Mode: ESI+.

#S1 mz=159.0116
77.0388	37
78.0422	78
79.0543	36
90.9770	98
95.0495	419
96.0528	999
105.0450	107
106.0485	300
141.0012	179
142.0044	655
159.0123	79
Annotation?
Composition C6H7O3S+; not identified further. Much of the strong signal is not assigned to this ion. Retention time: 2.5 min.

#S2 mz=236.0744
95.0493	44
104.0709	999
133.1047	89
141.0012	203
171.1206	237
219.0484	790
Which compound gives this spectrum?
Tentative composition C12H14NO2S+. The call may need more than this one scan. Estimated probability 0.72. Retention time: 2.6 min.
Fragment ions: 219.0484: C12H11O2S+ loss of NH3 | 141.0012: C6H5O2S+ loss of C6H9N | 95.0493: C6H7O+

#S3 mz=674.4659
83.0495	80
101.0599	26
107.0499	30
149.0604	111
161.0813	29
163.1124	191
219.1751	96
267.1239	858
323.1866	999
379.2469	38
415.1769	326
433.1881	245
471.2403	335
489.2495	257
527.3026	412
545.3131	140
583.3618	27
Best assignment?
Likely CC(C)(C)c1cc(CCC(=O)OCC(CO)(CO)COC(=O)CCc2cc(C(C)(C)C)c(O)c(C(C)(C)C)c2)cc(C(C)(C)C)c1O (C39H60O8, [M+NH4]+). Class: Benzene and substituted derivatives. Estimated probability 0.77. Retention time: 2.7 min.
Fragment ions: 545.3131: C31H45O8+ | 489.2495: C27H37O8+ | 433.1881: C23H29O8+ | 323.1866: C18H27O5+ | 267.1239: C14H19O5+ | 219.1751: C15H23O+ from *Cc1cc(C(C)(C)C)c(O)c(C(C)(C)C)c1 | 163.1124: C11H15O+ | 149.0604: C9H9O2+ | 83.0495: C5H7O+
Structure candidates for C39H60O8 [M+NH4]+, most likely first: CC(C)(C)c1cc(CCC(=O)OCC(CO)(CO)COC(=O)CCc2cc(C(C)(C)C)c(O)c(C(C)(C)C)c2)cc(C(C)(C)C)c1O: 77% | none of these: 23%

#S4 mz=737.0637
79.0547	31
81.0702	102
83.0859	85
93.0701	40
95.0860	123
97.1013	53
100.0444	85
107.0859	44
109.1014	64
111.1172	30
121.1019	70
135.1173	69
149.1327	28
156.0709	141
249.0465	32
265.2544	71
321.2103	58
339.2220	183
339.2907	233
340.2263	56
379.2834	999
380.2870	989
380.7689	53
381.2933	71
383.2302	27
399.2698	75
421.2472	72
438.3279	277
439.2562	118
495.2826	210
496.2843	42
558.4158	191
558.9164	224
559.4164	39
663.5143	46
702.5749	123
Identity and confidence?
By mass alone: 135.1173 C10H15+, 121.1019 C9H13+, 109.1014 C8H13+, 97.1013 C7H13+, 95.0860 C7H11+, 83.0859 C6H11+, 81.0702 C6H9+. Formula: undetermined. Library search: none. Retention time: 2.7 min.

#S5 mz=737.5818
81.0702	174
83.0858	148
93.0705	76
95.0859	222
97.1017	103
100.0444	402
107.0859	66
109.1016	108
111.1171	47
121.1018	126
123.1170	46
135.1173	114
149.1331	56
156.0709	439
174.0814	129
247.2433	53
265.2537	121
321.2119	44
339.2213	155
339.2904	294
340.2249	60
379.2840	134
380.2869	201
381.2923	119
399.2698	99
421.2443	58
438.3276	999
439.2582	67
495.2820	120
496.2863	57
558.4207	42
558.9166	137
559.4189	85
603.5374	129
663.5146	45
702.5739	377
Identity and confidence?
By mass alone: 149.1331 C11H17+, 135.1173 C10H15+, 121.1018 C9H13+, 109.1016 C8H13+, 107.0859 C8H11+, 97.1017 C7H13+, 95.0859 C7H11+, 93.0705 C7H9+, 83.0858 C6H11+, 81.0702 C6H9+. Formula: undetermined. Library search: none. Retention time: 2.9 min.

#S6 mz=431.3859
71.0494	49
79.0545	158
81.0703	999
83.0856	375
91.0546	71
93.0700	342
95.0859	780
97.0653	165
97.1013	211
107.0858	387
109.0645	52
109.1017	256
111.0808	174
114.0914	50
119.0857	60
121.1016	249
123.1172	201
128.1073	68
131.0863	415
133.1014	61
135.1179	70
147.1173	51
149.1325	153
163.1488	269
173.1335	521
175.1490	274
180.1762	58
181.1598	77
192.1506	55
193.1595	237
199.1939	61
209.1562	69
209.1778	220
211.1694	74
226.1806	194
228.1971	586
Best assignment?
Candidate ion formulas, none certain: C24H51N2O4+ 0.72. If C24H51N2O4+: peaks explained: 228.1971 C13H26NO2+, 226.1806 C13H24NO2+, 211.1694 C13H23O2+, 193.1595 C13H21O+, 181.1598 C12H21O+, 180.1762 C12H22N+, 175.1490 C13H19+, 173.1335 C13H17+, 163.1488 C12H19+, 149.1325 C11H17+, 147.1173 C11H15+, 135.1179 C10H15+, 133.1014 C10H13+, 131.0863 C10H11+, 128.1073 C7H14NO+, 123.1172 C9H15+, 121.1016 C9H13+, 119.0857 C9H11+, 114.0914 C6H12NO+, 111.0808 C7H11O+, 109.1017 C8H13+, 109.0645 C7H9O+, 107.0858 C8H11+, 97.1013 C7H13+, 97.0653 C6H9O+, 95.0859 C7H11+, 93.0700 C7H9+, 91.0546 C7H7+, 83.0856 C6H11+, 81.0703 C6H9+, 79.0545 C6H7+, 71.0494 C4H7O+. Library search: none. Retention time: 2.9 min.

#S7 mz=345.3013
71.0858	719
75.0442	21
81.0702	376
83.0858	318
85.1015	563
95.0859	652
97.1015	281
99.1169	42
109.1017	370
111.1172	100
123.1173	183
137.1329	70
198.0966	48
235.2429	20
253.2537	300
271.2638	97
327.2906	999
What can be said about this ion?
Probably MG 17:0, C20H40O4, as [M+H]+. Estimated probability 0.76. Retention time: 3.1 min.
Fragment ions: 327.2906: C20H39O3+ loss of H2O | 271.2638: C17H35O2+ loss of C3H6O2 | 253.2537: C17H33O+ loss of C3H8O3 | 137.1329: C10H17+ | 123.1173: C9H15+ | 111.1172: C8H15+ | 109.1017: C8H13+ | 99.1169: C7H15+ | 97.1015: C7H13+ | 95.0859: C7H11+ | 85.1015: C6H13+ | 83.0858: C6H11+ | 81.0702: C6H9+ | 71.0858: C5H11+

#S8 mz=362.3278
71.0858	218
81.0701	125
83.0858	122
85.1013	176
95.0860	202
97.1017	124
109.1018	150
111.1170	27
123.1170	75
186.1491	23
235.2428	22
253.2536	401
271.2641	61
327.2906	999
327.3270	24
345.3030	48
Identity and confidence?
Probably MG 17:0, C20H40O4, as [M+NH4]+. Estimated probability 0.80. Retention time: 3.1 min.
Fragment ions: 327.2906: C20H39O3+ loss of H2O + NH3 | 271.2641: C17H35O2+ loss of C3H9NO2 | 253.2536: C17H33O+ | 123.1170: C9H15+ | 109.1018: C8H13+ | 97.1017: C7H13+ | 95.0860: C7H11+ | 85.1013: C6H13+ | 83.0858: C6H11+ | 81.0701: C6H9+ | 71.0858: C5H11+

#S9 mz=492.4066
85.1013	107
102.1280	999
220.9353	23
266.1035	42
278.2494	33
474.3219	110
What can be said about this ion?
Tentative composition C30H54NO4+. Estimated probability 0.71. Retention time: 3.2 min.
Fragment ions: 102.1280: C6H16N+ | 85.1013: C6H13+

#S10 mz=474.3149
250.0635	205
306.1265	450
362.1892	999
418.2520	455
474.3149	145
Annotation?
Tentative composition C28H45NO3P+. Class: Benzene and substituted derivatives. Estimated probability 0.72. Retention time: 3.2 min.
Fragment ions: 474.3149: C28H45NO3P+ precursor | 418.2520: C24H37NO3P+ loss of C4H8 | 362.1892: C20H29NO3P+ | 306.1265: C16H21NO3P+ | 250.0635: C12H13NO3P+
Structure candidates for C28H44NO3P [M+H]+, most likely first: CC(C)(C)c1ccc(OP(N)(=O)Oc2ccc(C(C)(C)C)cc2C(C)(C)C)c(C(C)(C)C)c1 (in silico): 18% | none of these: 82%

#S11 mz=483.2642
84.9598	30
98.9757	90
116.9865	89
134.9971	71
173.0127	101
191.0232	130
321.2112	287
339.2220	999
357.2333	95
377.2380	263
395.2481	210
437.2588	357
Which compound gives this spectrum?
Precursor loses CH2O2 to 437.2588, C6H10O5 to 321.2112. Formula: undetermined. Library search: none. Retention time: 3.2 min.

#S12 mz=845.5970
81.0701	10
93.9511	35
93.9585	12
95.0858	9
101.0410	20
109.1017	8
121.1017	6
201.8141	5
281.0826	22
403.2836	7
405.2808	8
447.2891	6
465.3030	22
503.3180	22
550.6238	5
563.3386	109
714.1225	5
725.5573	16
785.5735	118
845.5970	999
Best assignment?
Precursor loses C2H4O2 to 785.5735. By mass alone: 109.1017 C8H13+, 95.0858 C7H11+, 81.0701 C6H9+. Formula: undetermined. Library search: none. Retention time: 3.2 min.

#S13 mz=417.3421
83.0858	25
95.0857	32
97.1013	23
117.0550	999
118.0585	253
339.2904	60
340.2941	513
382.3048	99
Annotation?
Tentative composition C23H46NO5+. Retention time: 3.2 min.

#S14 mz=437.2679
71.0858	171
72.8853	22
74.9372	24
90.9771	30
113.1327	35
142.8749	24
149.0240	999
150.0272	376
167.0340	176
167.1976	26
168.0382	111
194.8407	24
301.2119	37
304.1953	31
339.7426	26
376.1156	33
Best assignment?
Composition C23H42KO5+; not identified further. This ion alone may not settle the call. Retention time: 3.2 min.

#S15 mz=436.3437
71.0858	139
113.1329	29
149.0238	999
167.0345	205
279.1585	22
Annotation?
C26H46NO4+; most likely C26H42O4 as [M+NH4]+. No structure assigned. Class: Benzene and substituted derivatives. Estimated probability 0.93. Retention time: 3.2 min.
Fragment ions: 167.0345: C8H7O4+ | 149.0238: C8H5O3+ | 71.0858: C5H11+
Structure candidates for C26H42O4 [M+NH4]+, most likely first: Dinonyl phthalate, CCCCCCCCCOC(=O)c1ccccc1C(=O)OCCCCCCCCC: 11% | Octyl decyl phthalate, CCCCCCCCCCOC(=O)c1ccccc1C(=O)OCCCCCCCC: 5% | 1-O-heptyl 2-O-undecyl benzene-1,2-dicarboxylate, CCCCCCCCCCCOC(=O)c1ccccc1C(=O)OCCCCCCC: 4% | bis(2-ethylheptyl) benzene-1,2-dicarboxylate, CCCCCC(CC)COC(=O)c1ccccc1C(=O)OCC(CC)CCCCC: 3% | none of these: 77%

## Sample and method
Sample origin: Homo sapiens
Mass spectrometer: Thermo Q Exactive Plus Orbitrap
Study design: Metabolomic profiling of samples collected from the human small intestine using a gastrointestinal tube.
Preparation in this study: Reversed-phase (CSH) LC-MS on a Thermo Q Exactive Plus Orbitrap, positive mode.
Study: ST001794 GI tube dataset CSHpos
Repository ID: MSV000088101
